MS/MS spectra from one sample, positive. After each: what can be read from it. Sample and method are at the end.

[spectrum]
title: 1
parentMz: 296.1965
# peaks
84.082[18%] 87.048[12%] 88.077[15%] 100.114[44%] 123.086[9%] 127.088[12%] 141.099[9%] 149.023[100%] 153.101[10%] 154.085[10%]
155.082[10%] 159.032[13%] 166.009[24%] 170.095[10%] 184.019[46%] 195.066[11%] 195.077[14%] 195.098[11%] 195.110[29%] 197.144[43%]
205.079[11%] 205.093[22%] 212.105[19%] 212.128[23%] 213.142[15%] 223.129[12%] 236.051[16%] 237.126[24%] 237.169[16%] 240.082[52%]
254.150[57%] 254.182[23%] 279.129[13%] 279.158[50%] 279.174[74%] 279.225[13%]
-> Neutral losses: C3H6 to 254.150. By mass alone: 127.088 C6H11N2O+, 88.077 C4H10NO+. Elutes at 2.8 min.

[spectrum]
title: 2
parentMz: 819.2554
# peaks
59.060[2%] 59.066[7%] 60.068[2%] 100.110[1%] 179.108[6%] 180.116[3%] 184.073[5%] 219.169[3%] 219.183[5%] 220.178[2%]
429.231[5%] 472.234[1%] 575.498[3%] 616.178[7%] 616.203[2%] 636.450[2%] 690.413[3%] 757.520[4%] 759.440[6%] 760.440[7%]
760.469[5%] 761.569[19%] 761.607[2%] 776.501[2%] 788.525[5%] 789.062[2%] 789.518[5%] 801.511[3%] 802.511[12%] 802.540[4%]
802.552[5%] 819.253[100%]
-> Neutral losses: C8H13NO5 to 616.178. By mass alone: 59.060 C2H7N2+. Elutes at 5.5 min.

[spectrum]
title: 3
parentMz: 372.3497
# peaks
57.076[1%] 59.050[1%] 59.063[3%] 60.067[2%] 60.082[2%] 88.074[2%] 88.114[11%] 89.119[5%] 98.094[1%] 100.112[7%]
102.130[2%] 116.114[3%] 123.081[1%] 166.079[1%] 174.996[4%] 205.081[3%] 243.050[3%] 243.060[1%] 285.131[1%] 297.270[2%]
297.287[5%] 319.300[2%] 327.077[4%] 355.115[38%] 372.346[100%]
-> Ion formula probably C22H46NO3+. A better scan would help confirm this. Elutes at 3.3 min.

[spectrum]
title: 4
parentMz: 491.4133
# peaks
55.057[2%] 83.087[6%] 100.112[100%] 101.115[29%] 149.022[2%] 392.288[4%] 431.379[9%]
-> By mass alone: 100.112 C6H14N+, 83.087 C6H11+. Elutes at 5.7 min.

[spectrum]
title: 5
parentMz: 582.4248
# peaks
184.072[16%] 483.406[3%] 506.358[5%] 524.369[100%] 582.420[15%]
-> No confident match or formula. Elutes at 2.2 min.

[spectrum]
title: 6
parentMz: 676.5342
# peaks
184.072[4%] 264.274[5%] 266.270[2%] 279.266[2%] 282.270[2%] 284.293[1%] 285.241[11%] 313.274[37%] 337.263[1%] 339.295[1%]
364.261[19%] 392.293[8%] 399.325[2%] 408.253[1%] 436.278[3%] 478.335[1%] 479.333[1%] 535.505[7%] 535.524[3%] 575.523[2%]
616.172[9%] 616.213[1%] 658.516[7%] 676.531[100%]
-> A weak lead: PE O-32:1, C37H74NO7P, [M+H]+. Elutes at 7.0 min.
Peak formulas, by exact mass: 676.531 C37H75NO7P+ precursor | 658.516 C37H73NO6P+ loss of H2O | 392.293 C20H43NO4P+ | 313.274 C19H37O3+ | 285.241 C17H33O3+ | 184.072 C5H15NO4P+

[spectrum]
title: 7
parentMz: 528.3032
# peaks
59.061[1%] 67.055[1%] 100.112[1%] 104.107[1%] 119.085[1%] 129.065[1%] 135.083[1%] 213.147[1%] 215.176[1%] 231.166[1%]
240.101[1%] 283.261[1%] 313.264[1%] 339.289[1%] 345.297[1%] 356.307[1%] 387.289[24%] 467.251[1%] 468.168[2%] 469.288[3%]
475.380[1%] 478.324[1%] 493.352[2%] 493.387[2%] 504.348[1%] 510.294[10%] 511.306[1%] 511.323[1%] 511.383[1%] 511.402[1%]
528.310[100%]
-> Neutral losses: H2O to 510.294. By mass alone: 104.107 C5H14NO+. Elutes at 1.6 min.

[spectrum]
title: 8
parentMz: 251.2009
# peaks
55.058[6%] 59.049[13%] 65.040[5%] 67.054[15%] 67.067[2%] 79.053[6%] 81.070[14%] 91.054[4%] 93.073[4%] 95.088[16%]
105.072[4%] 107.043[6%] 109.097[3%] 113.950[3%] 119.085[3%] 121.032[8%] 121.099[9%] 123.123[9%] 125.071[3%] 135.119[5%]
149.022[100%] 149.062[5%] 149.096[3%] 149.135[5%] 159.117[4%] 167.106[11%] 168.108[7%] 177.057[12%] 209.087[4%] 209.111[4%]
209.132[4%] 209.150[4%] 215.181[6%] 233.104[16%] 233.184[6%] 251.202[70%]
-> Ion formula probably C16H27O2+. Elutes at 2.2 min.

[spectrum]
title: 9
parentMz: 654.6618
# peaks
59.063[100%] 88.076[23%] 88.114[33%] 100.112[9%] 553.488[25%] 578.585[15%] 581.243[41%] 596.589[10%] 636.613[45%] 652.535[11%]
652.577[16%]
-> By mass alone: 100.112 C6H14N+, 88.076 C4H10NO+. Elutes at 8.1 min.

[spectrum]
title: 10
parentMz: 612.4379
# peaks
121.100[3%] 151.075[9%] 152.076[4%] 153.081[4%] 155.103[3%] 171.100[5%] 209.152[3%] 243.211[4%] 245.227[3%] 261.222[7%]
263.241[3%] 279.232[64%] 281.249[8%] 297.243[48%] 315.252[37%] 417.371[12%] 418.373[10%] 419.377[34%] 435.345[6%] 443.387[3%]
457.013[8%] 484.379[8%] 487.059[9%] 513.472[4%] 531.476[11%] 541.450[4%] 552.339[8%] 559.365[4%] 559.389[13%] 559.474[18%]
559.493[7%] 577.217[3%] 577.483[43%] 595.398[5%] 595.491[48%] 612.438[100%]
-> Ion formula probably C34H60NO8+. The selected precursor is its M+2 isotope peak. Elutes at 3.0 min.

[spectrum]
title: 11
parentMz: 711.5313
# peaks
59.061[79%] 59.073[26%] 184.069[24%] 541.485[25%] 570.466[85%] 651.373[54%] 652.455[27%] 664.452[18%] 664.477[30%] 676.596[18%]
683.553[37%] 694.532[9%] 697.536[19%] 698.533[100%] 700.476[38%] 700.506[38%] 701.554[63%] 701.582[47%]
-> Neutral losses: C3H9N to 652.455. By mass alone: 59.061 C2H7N2+. Elutes at 5.2 min.

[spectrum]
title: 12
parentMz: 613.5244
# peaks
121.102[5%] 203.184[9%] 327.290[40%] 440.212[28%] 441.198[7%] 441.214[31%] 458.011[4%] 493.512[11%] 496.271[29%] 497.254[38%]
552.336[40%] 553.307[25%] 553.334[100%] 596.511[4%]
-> Ion formula probably C40H69O4+. A better scan would help confirm this. Elutes at 5.6 min.

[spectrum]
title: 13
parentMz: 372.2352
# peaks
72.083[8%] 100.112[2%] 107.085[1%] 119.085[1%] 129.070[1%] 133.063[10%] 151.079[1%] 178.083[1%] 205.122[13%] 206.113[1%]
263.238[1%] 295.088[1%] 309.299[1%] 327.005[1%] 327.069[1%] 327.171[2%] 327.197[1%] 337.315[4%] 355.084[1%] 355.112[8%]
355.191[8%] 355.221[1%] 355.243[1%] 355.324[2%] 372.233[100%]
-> By mass alone: 129.070 C10H9+, 119.085 C9H11+, 100.112 C6H14N+. Elutes at 1.7 min.

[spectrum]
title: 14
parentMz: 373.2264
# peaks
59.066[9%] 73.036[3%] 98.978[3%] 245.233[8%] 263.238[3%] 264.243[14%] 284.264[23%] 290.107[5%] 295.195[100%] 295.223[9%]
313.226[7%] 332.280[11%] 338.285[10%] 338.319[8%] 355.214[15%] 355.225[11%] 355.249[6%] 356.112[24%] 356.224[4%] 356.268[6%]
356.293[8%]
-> Neutral losses: H2O to 355.214. Formula candidates: C17H33N4O3S+ (score 0.17, explains 45%). Elutes at 2.2 min.

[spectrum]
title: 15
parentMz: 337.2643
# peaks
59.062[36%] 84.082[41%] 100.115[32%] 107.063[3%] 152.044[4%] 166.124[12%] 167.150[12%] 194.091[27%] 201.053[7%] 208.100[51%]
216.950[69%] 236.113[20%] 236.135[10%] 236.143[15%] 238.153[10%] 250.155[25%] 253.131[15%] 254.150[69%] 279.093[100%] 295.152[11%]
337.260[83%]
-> By mass alone: 84.082 C5H10N+. Commonly read as 84.082 (lysine or pipecolate immonium), though other structures fit. Elutes at 4.5 min.

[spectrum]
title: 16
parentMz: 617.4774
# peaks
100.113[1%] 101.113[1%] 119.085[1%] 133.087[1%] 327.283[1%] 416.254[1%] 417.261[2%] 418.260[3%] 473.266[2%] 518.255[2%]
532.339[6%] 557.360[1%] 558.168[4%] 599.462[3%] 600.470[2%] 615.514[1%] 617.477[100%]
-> Ion formula probably C36H66NaO6+. Another ion of the same compound would help confirm this. Elutes at 1.9 min.

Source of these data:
Run type: pooled QC
Method: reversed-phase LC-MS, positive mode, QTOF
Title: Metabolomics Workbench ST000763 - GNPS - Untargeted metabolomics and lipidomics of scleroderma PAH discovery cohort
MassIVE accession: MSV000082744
